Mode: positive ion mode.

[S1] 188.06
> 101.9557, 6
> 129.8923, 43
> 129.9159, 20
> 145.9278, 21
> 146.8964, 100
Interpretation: Likely inorganic or metal-containing ion. A better scan would help confirm this. (p = 0.78). Observed at 10.0 min.

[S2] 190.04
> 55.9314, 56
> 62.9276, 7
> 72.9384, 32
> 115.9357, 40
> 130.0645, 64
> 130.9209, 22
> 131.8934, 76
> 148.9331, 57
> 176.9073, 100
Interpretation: Likely inorganic or metal-containing ion. A better scan would help confirm this. (p = 0.78). Observed at 10.0 min.

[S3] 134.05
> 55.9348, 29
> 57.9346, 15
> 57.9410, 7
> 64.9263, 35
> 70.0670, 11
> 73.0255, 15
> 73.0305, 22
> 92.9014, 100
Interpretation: Likely inorganic or metal-containing ion. A better scan would help confirm this. (p = 0.78). Observed at 10.0 min.

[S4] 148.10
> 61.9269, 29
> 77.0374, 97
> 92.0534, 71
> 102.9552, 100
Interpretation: Likely inorganic or metal-containing ion. A better scan would help confirm this. (p = 0.78). Observed at 10.0 min.

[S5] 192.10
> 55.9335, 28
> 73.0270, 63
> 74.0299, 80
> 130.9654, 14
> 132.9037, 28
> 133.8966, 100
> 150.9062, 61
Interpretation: Likely inorganic or metal-containing ion. A better scan would help confirm this. (p = 0.78). Observed at 10.0 min.

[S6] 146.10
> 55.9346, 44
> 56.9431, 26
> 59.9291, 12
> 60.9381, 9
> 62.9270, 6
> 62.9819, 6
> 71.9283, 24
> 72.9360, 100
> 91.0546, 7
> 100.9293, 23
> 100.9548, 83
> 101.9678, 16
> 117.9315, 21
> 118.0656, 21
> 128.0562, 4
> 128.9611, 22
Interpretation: Likely inorganic or metal-containing ion. (p = 0.80). Observed at 10.0 min.

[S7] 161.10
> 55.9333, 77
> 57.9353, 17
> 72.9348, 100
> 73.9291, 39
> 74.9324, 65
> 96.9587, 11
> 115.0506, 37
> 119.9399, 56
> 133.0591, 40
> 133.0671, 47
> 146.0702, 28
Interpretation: Likely inorganic or metal-containing ion. (p = 0.80). Observed at 10.0 min.

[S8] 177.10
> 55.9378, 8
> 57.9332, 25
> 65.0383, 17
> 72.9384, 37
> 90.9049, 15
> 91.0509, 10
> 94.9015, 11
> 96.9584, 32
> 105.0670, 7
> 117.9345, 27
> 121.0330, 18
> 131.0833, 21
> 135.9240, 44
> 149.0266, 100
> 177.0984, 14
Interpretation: Likely inorganic or metal-containing ion. A better scan would help confirm this. (p = 0.78). Observed at 10.0 min.

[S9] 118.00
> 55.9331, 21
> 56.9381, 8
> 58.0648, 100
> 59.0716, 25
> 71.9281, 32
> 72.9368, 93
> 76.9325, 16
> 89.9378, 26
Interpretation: Likely inorganic or metal-containing ion. (p = 0.80). Observed at 10.0 min.

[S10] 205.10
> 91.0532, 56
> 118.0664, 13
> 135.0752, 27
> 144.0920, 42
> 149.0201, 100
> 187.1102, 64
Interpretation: Likely inorganic or metal-containing ion. A better scan would help confirm this. (p = 0.78). Observed at 10.0 min.

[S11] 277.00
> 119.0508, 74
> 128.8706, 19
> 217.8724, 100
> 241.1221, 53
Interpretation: Likely inorganic or metal-containing ion. A better scan would help confirm this. (p = 0.78). Observed at 10.0 min.

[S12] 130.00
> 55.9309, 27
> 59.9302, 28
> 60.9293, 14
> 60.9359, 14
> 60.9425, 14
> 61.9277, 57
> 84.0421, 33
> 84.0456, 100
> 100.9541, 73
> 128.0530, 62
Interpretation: Likely inorganic or metal-containing ion. A better scan would help confirm this. (p = 0.78). Observed at 10.0 min.

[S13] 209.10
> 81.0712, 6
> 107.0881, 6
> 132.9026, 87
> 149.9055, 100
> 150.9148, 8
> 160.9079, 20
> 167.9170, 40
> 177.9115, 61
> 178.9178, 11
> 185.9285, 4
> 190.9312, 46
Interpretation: Likely inorganic or metal-containing ion. (p = 0.80). Observed at 10.0 min.

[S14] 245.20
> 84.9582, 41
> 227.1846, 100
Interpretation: Likely inorganic or metal-containing ion. A better scan would help confirm this. (p = 0.78). Observed at 10.0 min.

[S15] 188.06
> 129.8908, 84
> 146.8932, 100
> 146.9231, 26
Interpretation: Likely inorganic or metal-containing ion. A better scan would help confirm this. (p = 0.78). Observed at 10.0 min.

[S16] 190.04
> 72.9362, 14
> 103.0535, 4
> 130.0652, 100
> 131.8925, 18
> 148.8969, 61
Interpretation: Likely inorganic or metal-containing ion. A better scan would help confirm this. (p = 0.78). Observed at 10.0 min.

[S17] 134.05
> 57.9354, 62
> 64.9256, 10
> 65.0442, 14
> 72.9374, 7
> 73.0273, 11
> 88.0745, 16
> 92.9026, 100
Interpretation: Likely inorganic or metal-containing ion. A better scan would help confirm this. (p = 0.78). Observed at 10.0 min.

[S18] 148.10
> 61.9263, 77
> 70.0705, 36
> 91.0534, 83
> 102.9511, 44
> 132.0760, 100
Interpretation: Likely inorganic or metal-containing ion. A better scan would help confirm this. (p = 0.78). Observed at 10.0 min.

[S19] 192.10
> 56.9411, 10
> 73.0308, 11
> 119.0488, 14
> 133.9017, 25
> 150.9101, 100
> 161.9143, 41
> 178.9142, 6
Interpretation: Likely inorganic or metal-containing ion. A better scan would help confirm this. (p = 0.78). Observed at 10.0 min.

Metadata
Organism: Mus musculus
Mass spectrometer: ABI Sciex 5600 TripleTOF
Preparation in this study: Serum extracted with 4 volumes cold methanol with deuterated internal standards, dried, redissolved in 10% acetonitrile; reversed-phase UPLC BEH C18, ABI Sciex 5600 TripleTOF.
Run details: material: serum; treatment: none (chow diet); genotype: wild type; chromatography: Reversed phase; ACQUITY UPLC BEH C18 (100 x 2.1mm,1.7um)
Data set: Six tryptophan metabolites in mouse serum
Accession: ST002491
